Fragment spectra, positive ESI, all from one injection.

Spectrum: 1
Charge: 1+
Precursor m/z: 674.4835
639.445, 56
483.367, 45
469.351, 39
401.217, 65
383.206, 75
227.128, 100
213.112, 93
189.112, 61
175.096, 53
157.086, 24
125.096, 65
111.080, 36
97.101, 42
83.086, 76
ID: Ion formula probably C36H68NO10+. tR 8.0 min.
Peak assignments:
- 639.445: C36H63O9+ loss of H2O + NH3
- 483.367: C28H51O6+
- 469.351: C27H49O6+
- 401.217: C20H33O8+
- 227.128: C12H19O4+
- 213.112: C11H17O4+
- 189.112: C9H17O4+
- 175.096: C8H15O4+
- 157.086: C8H13O3+
- 111.080: C7H11O+
- 97.101: C7H13+
- 83.086: C6H11+

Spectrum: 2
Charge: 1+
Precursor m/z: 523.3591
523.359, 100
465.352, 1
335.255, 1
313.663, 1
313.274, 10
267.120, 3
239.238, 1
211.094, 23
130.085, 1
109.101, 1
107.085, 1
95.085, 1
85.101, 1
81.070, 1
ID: Ion formula probably C28H52NaO7+. tR 7.7 min.
Peak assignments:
- 523.359: C28H52NaO7+ (precursor)
- 313.274: C19H37O3+
- 267.120: C12H20NaO5+
- 211.094: C9H16NaO4+
- 109.101: C8H13+
- 95.085: C7H11+
- 85.101: C6H13+
- 81.070: C6H9+

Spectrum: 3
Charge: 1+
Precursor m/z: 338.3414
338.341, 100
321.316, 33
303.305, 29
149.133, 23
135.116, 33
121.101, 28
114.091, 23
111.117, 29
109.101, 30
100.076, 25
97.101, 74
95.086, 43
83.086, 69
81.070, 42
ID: Ion C22H44NO+, likely [M+H]+ of C22H43NO; structure open. Confidence 0.97. tR 8.3 min.
Peak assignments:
- 338.341: C22H44NO+ (precursor)
- 303.305: C22H39+ loss of H2O + NH3
- 149.133: C11H17+
- 135.116: C10H15+
- 114.091: C6H12NO+
- 111.117: C8H15+
- 109.101: C8H13+
- 100.076: C5H10NO+
- 97.101: C7H13+
- 95.086: C7H11+
- 83.086: C6H11+
- 81.070: C6H9+

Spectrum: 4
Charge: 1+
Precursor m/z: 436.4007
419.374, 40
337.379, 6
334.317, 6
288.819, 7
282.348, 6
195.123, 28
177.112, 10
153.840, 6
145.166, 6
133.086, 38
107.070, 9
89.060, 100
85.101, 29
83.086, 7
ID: Likely 2-[2-[2-(2-hexadecoxyethoxy)ethoxy]ethoxy]ethanol, CCCCCCCCCCCCCCCCOCCOCCOCCOCCO or a close isomer (C24H50O5, [M+NH4]+). Confidence 0.72. tR 7.9 min.
Structure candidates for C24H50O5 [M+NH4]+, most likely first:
- 2-[2-[2-(2-hexadecoxyethoxy)ethoxy]ethoxy]ethanol, CCCCCCCCCCCCCCCCOCCOCCOCCOCCO, p=0.72
- none of these, p=0.28
Peak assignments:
- 419.374: C24H51O5+ loss of NH3
- 195.123: C8H19O5+
- 107.070: C4H11O3+
- 85.101: C6H13+
- 83.086: C6H11+

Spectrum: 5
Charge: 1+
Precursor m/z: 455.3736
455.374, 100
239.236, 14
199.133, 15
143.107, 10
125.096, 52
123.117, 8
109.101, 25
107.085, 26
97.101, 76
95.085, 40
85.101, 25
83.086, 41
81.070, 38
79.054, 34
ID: Ion formula probably C27H51O5+. This ion alone may not settle the call. Confidence 0.67. tR 7.8 min.
Peak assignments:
- 455.374: C27H51O5+ (precursor)
- 239.236: C16H31O+
- 199.133: C11H19O3+
- 143.107: C8H15O2+
- 123.117: C9H15+
- 109.101: C8H13+
- 107.085: C8H11+
- 97.101: C7H13+
- 95.085: C7H11+
- 85.101: C6H13+
- 83.086: C6H11+
- 81.070: C6H9+
- 79.054: C6H7+

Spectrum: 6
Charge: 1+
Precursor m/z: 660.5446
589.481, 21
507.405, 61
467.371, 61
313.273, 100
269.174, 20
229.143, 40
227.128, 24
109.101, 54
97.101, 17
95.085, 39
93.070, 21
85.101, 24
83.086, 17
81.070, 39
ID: Small ions: 109.101 C8H13+, 97.101 C7H13+, 95.085 C7H11+, 93.070 C7H9+, 85.101 C6H13+, 83.086 C6H11+, 81.070 C6H9+. tR 8.0 min.

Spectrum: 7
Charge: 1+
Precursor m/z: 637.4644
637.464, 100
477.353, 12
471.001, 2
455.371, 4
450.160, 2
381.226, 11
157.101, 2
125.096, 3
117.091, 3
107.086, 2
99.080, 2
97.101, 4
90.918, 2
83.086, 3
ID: Ion formula probably C35H66NaO8+. tR 8.2 min.
Peak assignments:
- 637.464: C35H66NaO8+ (precursor)
- 477.353: C27H50NaO5+
- 381.226: C19H34NaO6+
- 157.101: C12H13+
- 117.091: C6H13O2+
- 107.086: C8H11+
- 99.080: C6H11O+
- 97.101: C7H13+
- 83.086: C6H11+

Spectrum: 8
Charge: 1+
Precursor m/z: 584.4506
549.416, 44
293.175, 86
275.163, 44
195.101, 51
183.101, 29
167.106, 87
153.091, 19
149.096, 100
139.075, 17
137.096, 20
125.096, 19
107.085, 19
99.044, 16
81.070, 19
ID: Ion formula probably C33H62NO7+. Confidence 0.58. tR 8.3 min.
Peak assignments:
- 549.416: C33H57O6+ loss of H2O + NH3
- 293.175: C17H25O4+
- 275.163: C17H23O3+
- 195.101: C11H15O3+
- 183.101: C10H15O3+
- 167.106: C10H15O2+
- 153.091: C9H13O2+
- 149.096: C10H13O+
- 139.075: C8H11O2+
- 137.096: C9H13O+
- 107.085: C8H11+
- 99.044: C5H7O2+
- 81.070: C6H9+

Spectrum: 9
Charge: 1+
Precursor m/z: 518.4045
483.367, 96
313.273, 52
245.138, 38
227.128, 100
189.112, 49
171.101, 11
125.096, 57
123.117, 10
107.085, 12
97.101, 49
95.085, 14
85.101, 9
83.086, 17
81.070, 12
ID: Ion formula probably C28H56NO7+. tR 7.7 min.
Peak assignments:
- 483.367: C28H51O6+ loss of H2O + NH3
- 313.273: C19H37O3+
- 245.138: C12H21O5+
- 227.128: C12H19O4+
- 189.112: C9H17O4+
- 171.101: C9H15O3+
- 123.117: C9H15+
- 107.085: C8H11+
- 97.101: C7H13+
- 95.085: C7H11+
- 85.101: C6H13+
- 83.086: C6H11+
- 81.070: C6H9+

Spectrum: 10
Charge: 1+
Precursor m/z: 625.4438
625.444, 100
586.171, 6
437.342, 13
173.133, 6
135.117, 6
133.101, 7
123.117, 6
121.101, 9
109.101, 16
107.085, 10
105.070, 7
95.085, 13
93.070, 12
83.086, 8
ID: Ion formula probably C39H61O6+. This scan alone may not settle the call. Confidence 0.69. tR 7.9 min.
Structure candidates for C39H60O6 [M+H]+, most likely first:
- CC=C(C)C(=O)OC1CC(C)(C)CC2C3=CCC4C5(C)CCC(OC(=O)CCC)C(C)(C)C5CCC4(C)C3(C)CCC12C(=O)O, p=0.08
- CCCC(=O)OC1CCC2(C)C(CCC3(C)C2CC=C2C4CC(C)(C)CC(OC(=O)C=C(C)C)C4(C(=O)O)CCC23C)C1(C)C, p=0.07
- CC=C(C)C(=O)OC1CC(C)(C)CC2C3=CCC4C5(C)CCC(OC(=O)C(C)C)C(C)(C)C5CCC4(C)C3(C)CCC12C(=O)O, p=0.03
- none of these, p=0.82
Peak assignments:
- 625.444: C39H61O6+ (precursor)
- 437.342: C30H45O2+
- 173.133: C13H17+
- 135.117: C10H15+
- 133.101: C10H13+
- 123.117: C9H15+
- 109.101: C8H13+
- 107.085: C8H11+
- 105.070: C8H9+
- 95.085: C7H11+
- 93.070: C7H9+
- 83.086: C6H11+

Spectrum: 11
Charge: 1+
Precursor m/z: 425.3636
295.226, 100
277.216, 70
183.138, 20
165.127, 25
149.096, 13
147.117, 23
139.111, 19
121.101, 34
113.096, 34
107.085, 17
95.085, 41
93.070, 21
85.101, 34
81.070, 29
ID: Tentative formulas, best first: C26H49O4+ 0.37. Small ions: 165.127 C11H17O+, 149.096 C10H13O+, 147.117 C11H15+, 139.111 C9H15O+, 113.096 C7H13O+, 107.085 C8H11+, 95.085 C7H11+, 93.070 C7H9+, 85.101 C6H13+, 81.070 C6H9+. tR 7.7 min.

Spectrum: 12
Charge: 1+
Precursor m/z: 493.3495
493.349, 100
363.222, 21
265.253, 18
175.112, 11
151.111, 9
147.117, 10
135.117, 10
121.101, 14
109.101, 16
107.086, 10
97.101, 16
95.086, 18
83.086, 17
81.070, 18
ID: Ion formula probably C27H50NaO6+. The call may need more than this one scan. Confidence 0.65. tR 7.6 min.
Peak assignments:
- 493.349: C27H50NaO6+ (precursor)
- 265.253: C18H33O+
- 175.112: C12H15O+
- 151.111: C10H15O+
- 147.117: C11H15+
- 135.117: C10H15+
- 109.101: C8H13+
- 107.086: C8H11+
- 97.101: C7H13+
- 95.086: C7H11+
- 83.086: C6H11+
- 81.070: C6H9+

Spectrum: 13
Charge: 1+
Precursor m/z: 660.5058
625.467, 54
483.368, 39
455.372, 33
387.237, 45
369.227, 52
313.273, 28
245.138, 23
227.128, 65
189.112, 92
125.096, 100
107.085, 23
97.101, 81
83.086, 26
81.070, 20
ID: Ion formula probably C36H70NO9+. tR 8.2 min.
Peak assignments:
- 625.467: C36H65O8+ loss of H2O + NH3
- 483.368: C28H51O6+
- 455.372: C27H51O5+
- 387.237: C20H35O7+
- 313.273: C19H37O3+
- 245.138: C12H21O5+
- 227.128: C12H19O4+
- 189.112: C9H17O4+
- 107.085: C8H11+
- 97.101: C7H13+
- 83.086: C6H11+
- 81.070: C6H9+

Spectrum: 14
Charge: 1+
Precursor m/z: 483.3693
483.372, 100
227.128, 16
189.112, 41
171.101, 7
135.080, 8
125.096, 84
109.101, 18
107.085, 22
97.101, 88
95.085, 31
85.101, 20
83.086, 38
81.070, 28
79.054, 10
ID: Tentative formulas, best first: C28H51O6+ 0.40. Small ions: 171.101 C9H15O3+, 135.080 C9H11O+, 109.101 C8H13+, 107.085 C8H11+, 97.101 C7H13+, 95.085 C7H11+, 85.101 C6H13+, 83.086 C6H11+, 81.070 C6H9+, 79.054 C6H7+. tR 7.7 min.

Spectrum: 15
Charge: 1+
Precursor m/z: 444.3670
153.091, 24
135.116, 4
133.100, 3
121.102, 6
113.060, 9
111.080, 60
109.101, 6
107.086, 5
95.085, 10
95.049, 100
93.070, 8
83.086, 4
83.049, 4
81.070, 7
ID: Ion formula probably C23H51NNaO5+. This ion alone may not settle the call. Confidence 0.66. tR 7.8 min.
Peak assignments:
- 153.091: C9H13O2+
- 113.060: C6H9O2+
- 111.080: C7H11O+
- 109.101: C8H13+
- 107.086: C8H11+
- 95.085: C7H11+
- 95.049: C6H7O+
- 93.070: C7H9+
- 83.086: C6H11+
- 83.049: C5H7O+
- 81.070: C6H9+

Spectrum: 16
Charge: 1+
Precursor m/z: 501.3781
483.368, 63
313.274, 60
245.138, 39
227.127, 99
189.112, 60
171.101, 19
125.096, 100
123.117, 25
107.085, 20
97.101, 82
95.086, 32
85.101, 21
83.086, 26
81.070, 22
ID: Ion formula probably C28H53O7+. tR 7.7 min.
Peak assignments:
- 483.368: C28H51O6+ loss of H2O
- 313.274: C19H37O3+
- 245.138: C12H21O5+
- 227.127: C12H19O4+
- 189.112: C9H17O4+
- 171.101: C9H15O3+
- 123.117: C9H15+
- 107.085: C8H11+
- 97.101: C7H13+
- 95.086: C7H11+
- 85.101: C6H13+
- 83.086: C6H11+
- 81.070: C6H9+

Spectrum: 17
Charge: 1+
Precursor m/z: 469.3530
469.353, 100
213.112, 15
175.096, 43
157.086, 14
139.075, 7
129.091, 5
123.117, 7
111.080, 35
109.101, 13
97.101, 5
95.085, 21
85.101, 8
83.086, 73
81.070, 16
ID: Ion formula probably C27H49O6+. Confidence 0.88. tR 7.6 min.
Peak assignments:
- 469.353: C27H49O6+ (precursor)
- 213.112: C11H17O4+
- 175.096: C8H15O4+
- 157.086: C8H13O3+
- 139.075: C8H11O2+
- 129.091: C7H13O2+
- 123.117: C9H15+
- 111.080: C7H11O+
- 109.101: C8H13+
- 97.101: C7H13+
- 95.085: C7H11+
- 85.101: C6H13+
- 83.086: C6H11+
- 81.070: C6H9+

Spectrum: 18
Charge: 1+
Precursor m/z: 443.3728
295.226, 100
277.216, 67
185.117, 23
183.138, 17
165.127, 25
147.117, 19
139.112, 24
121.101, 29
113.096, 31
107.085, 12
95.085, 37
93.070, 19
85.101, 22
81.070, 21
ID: Tentative formulas, best first: C26H51O5+ 0.45. Small ions: 165.127 C11H17O+, 147.117 C11H15+, 139.112 C9H15O+, 113.096 C7H13O+, 107.085 C8H11+, 95.085 C7H11+, 93.070 C7H9+, 85.101 C6H13+, 81.070 C6H9+. tR 7.7 min.

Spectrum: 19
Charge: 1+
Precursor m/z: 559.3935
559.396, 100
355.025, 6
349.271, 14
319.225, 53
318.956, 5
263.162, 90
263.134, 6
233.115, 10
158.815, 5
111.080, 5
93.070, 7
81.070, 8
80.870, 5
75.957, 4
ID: Ion formula probably C32H56NaO6+. Confidence 0.57. tR 8.0 min.
Structure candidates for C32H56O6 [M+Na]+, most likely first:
- C=CC=CC(C)C(O)C(C)C1CCC(C)CC(C)C(O)C(C)C=CC(O)CC(O)C(C)CCCCC(=O)O1, p=0.07
- C=CC=CC(C)C1OC(=O)CCCCC(C)C(O)CC(O)C=CC(C)C(O)C(C)CC(C)CCC(O)C1C, p=0.04
- none of these, p=0.89
Peak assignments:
- 559.396: C32H56NaO6+ (precursor)
- 349.271: C20H38NaO3+
- 319.225: C18H32NaO3+
- 263.162: C14H24NaO3+
- 233.115: C12H18NaO3+
- 111.080: C7H11O+
- 93.070: C7H9+
- 81.070: C6H9+

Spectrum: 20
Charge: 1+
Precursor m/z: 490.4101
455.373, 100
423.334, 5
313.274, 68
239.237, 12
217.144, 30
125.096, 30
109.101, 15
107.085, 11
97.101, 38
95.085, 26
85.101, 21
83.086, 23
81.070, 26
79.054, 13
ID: Ion formula probably C27H56NO6+. tR 7.8 min.
Peak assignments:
- 455.373: C27H51O5+ loss of H2O + NH3
- 313.274: C19H37O3+
- 239.237: C16H31O+
- 217.144: C11H21O4+
- 109.101: C8H13+
- 107.085: C8H11+
- 97.101: C7H13+
- 95.085: C7H11+
- 85.101: C6H13+
- 83.086: C6H11+
- 81.070: C6H9+
- 79.054: C6H7+

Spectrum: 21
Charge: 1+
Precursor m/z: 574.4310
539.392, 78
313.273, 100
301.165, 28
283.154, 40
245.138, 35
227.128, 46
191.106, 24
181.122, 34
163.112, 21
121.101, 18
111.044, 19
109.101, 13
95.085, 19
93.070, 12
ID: Ion formula probably C31H60NO8+. tR 7.7 min.
Peak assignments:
- 539.392: C31H55O7+ loss of H2O + NH3
- 313.273: C19H37O3+
- 301.165: C15H25O6+
- 283.154: C15H23O5+
- 245.138: C12H21O5+
- 227.128: C12H19O4+
- 191.106: C12H15O2+
- 181.122: C11H17O2+
- 163.112: C11H15O+
- 111.044: C6H7O2+
- 109.101: C8H13+
- 95.085: C7H11+
- 93.070: C7H9+

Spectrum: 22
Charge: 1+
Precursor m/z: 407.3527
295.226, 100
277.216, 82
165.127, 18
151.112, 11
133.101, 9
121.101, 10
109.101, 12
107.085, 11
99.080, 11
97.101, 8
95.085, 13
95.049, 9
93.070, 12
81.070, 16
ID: Ion formula probably C26H47O3+. Confidence 0.56. tR 7.7 min.
Structure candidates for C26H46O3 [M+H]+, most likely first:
- 2-ethylhexyl 9-(5-pentylfuran-2-yl)nonanoate, CCCCCc1ccc(CCCCCCCCC(=O)OCC(CC)CCCC)o1, p=0.10
- 2-ethylhexyl 8-(5-hexylfuran-2-yl)octanoate, CCCCCCc1ccc(CCCCCCCC(=O)OCC(CC)CCCC)o1, p=0.07
- none of these, p=0.83
Peak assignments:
- 295.226: C18H31O3+
- 277.216: C18H29O2+
- 165.127: C11H17O+
- 151.112: C10H15O+
- 133.101: C10H13+
- 109.101: C8H13+
- 107.085: C8H11+
- 99.080: C6H11O+
- 97.101: C7H13+
- 95.085: C7H11+
- 95.049: C6H7O+
- 93.070: C7H9+
- 81.070: C6H9+

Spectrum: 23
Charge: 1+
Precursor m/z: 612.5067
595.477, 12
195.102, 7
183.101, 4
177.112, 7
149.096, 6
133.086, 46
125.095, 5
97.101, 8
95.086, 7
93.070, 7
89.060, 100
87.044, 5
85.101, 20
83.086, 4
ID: [M+NH4]+ of C32H66O9; a weak lead is CCCCCCCCCCCCCCCCOCCOCCOCCOCCOCCOCCOCCOCCO or something close to it. Confidence 0.52. tR 7.9 min.
Structure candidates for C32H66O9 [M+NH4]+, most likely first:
- CCCCCCCCCCCCCCCCOCCOCCOCCOCCOCCOCCOCCOCCO, p=0.52
- none of these, p=0.48
Peak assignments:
- 595.477: C32H67O9+ loss of NH3
- 195.102: C11H15O3+
- 183.101: C10H15O3+
- 149.096: C10H13O+
- 97.101: C7H13+
- 95.086: C7H11+
- 93.070: C7H9+
- 87.044: C4H7O2+
- 85.101: C6H13+
- 83.086: C6H11+

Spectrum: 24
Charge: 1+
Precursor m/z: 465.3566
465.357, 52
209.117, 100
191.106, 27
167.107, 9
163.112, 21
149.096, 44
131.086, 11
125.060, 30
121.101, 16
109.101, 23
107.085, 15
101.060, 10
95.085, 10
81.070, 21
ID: The ion is C28H49O5+. This scan alone may not settle the call. Confidence 0.90. tR 8.0 min.
Peak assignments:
- 465.357: C28H49O5+ (precursor)
- 209.117: C12H17O3+
- 191.106: C12H15O2+
- 167.107: C10H15O2+
- 163.112: C11H15O+
- 149.096: C10H13O+
- 131.086: C10H11+
- 125.060: C7H9O2+
- 109.101: C8H13+
- 107.085: C8H11+
- 101.060: C5H9O2+
- 95.085: C7H11+
- 81.070: C6H9+

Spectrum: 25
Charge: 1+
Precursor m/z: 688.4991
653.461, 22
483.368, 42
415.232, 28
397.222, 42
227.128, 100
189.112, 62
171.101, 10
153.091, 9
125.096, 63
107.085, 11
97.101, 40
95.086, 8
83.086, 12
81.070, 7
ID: Ion formula probably C37H70NO10+. tR 8.1 min.
Peak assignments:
- 653.461: C37H65O9+ loss of H2O + NH3
- 483.368: C28H51O6+
- 415.232: C21H35O8+
- 227.128: C12H19O4+
- 189.112: C9H17O4+
- 171.101: C9H15O3+
- 153.091: C9H13O2+
- 107.085: C8H11+
- 97.101: C7H13+
- 95.086: C7H11+
- 83.086: C6H11+
- 81.070: C6H9+

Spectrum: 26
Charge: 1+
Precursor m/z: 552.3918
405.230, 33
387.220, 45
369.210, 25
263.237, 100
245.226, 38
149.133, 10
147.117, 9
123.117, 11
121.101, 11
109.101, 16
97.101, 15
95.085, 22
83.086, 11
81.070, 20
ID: Small ions: 149.133 C11H17+, 147.117 C11H15+, 123.117 C9H15+, 109.101 C8H13+, 97.101 C7H13+, 95.085 C7H11+, 83.086 C6H11+, 81.070 C6H9+. tR 7.7 min.

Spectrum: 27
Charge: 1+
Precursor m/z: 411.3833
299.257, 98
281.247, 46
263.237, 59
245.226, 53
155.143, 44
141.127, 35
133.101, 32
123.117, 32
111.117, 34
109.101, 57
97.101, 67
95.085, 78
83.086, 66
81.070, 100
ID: Ion C26H51O3+, likely [M+H]+ of C26H50O3; structure open. This scan alone may not settle the call. Confidence 0.73. tR 8.2 min.
Peak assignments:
- 299.257: C18H35O3+
- 281.247: C18H33O2+
- 155.143: C10H19O+
- 141.127: C9H17O+
- 133.101: C10H13+
- 123.117: C9H15+
- 111.117: C8H15+
- 109.101: C8H13+
- 97.101: C7H13+
- 95.085: C7H11+
- 83.086: C6H11+
- 81.070: C6H9+

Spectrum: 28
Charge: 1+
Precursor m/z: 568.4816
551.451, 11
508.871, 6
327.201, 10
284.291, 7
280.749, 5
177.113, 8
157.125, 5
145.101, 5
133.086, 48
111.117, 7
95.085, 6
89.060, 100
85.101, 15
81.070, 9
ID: Small ions: 145.101 C11H13+, 133.086 C6H13O3+, 111.117 C8H15+, 95.085 C7H11+, 89.060 C4H9O2+, 85.101 C6H13+, 81.070 C6H9+. Commonly read as 133.086 (polyethylene glycol unit), 89.060 (polyethylene glycol unit), though other structures fit. tR 7.9 min.

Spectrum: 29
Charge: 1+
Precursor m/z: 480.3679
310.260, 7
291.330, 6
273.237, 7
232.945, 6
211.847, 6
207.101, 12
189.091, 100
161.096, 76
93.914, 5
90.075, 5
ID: Ion formula probably C28H50NO5+. Confidence 0.66. tR 8.1 min.
Structure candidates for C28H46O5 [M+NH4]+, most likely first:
- CCCC=C1OC(=O)C2=C1CCC(O)C2OC(=O)CCCCCCCCCCCCCCC, p=0.10
- CCCC=C1OC(=O)C2=C1CCC(OC(=O)CCCCCCCCCCCCCCC)C2O, p=0.07
- none of these, p=0.83
Peak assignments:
- 207.101: C12H15O3+
- 189.091: C12H13O2+
- 161.096: C11H13O+

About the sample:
Organism listed for the study: Homo sapiens
Instrument: Q Exactive
Study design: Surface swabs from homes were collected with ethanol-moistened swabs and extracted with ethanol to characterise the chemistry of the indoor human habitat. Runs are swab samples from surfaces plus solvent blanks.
Extract: ethanol
Material: surface swab
Setting: house
Project: Homechem LCMS data
Tags: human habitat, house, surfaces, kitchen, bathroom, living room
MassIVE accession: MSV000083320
